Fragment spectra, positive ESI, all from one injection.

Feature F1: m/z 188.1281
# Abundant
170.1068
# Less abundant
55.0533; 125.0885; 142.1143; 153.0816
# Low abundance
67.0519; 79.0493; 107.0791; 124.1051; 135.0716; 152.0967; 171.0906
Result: Ion formula probably C9H18NO3+. Much of the strong signal is not assigned to this ion. Elutes at 0.4 min.

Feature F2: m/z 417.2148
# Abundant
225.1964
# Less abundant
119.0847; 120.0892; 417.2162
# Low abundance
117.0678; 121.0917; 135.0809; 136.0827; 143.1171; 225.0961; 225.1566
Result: Fragments with one fitting formula: 135.0809 C9H11O+, 119.0847 C9H11+. Elutes at 0.7 min.

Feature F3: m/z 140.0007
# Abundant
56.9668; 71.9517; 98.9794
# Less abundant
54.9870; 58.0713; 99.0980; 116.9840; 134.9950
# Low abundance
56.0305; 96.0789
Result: Likely inorganic or metal-containing ion. Elutes at 1.1 min.

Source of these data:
Run type: pooled QC
Study: Metabolomics Workbench ST000668 - GNPS - Diet manipulation on the lipidome
